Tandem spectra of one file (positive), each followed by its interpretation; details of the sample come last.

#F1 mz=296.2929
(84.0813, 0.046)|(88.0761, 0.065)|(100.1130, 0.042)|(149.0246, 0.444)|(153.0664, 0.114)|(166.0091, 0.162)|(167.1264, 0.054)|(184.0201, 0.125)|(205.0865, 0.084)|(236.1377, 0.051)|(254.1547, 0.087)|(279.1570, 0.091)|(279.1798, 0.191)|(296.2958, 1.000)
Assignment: Fragments with one fitting formula: 88.0761 C4H10NO+, 84.0813 C5H10N+. Formula: undetermined. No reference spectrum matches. Elutes at 205 s.

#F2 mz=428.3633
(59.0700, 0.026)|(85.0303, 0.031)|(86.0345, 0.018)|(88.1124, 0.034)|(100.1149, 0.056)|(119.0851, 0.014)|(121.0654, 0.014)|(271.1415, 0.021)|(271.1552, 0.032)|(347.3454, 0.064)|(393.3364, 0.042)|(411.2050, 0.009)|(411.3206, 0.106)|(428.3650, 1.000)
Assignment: Fragments with one fitting formula: 121.0654 C8H9O+, 119.0851 C9H11+, 88.1124 C5H14N+. Formula: undetermined. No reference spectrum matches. Elutes at 105 s.

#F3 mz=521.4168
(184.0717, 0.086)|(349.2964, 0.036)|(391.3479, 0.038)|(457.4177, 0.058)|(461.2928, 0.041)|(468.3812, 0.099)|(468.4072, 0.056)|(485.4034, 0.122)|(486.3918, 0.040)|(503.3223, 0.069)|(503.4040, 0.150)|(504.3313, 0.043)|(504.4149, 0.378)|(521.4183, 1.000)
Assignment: Formula: undetermined. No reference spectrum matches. Elutes at 175 s.

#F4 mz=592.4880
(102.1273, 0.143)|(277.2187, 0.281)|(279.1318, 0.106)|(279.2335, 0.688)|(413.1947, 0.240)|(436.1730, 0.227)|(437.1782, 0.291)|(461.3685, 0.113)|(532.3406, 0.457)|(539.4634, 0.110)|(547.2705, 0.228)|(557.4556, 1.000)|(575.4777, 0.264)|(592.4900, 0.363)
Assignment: Fragments with one fitting formula: 102.1273 C6H16N+. Formula: undetermined. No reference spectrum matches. Elutes at 106 s.

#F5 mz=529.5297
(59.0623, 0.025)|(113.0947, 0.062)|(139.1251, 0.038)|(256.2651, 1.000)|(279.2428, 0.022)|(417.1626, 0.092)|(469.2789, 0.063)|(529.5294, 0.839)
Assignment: Tentative formulas, best first: C32H69N2O3+ (score 0.38, explains 43%). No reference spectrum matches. Elutes at 208 s.

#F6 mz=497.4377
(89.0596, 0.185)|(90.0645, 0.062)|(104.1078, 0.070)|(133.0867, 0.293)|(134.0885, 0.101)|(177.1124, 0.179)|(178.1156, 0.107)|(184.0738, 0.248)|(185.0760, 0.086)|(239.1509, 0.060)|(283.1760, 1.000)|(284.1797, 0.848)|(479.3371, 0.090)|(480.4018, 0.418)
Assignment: Fragments with one fitting formula: 133.0867 C6H13O3+, 104.1078 C5H14NO+, 89.0596 C4H9O2+. Formula: undetermined. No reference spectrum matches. Elutes at 141 s.

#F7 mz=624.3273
(104.1091, 0.043)|(203.0107, 0.032)|(288.0460, 0.067)|(367.2146, 0.051) C20H31O6+|(461.2097, 0.318) C23H35NaO6P+|(483.2486, 0.447) C23H41NaO7P+|(503.1853, 0.330)|(507.2325, 0.034)|(507.2534, 0.038)|(542.3230, 1.000)|(562.2278, 0.036)|(564.2565, 0.065)|(564.3034, 0.164)|(607.4681, 0.028)
Assignment: Tentatively the lipid PC 22:4;O (C30H52NO9P, [M+Na]+). Elutes at 78 s.

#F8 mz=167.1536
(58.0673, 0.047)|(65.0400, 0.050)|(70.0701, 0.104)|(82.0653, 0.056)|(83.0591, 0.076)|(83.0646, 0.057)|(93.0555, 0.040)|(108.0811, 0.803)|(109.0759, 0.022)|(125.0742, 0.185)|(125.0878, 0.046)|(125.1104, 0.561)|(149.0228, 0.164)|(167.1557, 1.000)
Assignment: Ion formula probably C10H19N2+. Another ion of the same compound would help confirm this. Elutes at 220 s.

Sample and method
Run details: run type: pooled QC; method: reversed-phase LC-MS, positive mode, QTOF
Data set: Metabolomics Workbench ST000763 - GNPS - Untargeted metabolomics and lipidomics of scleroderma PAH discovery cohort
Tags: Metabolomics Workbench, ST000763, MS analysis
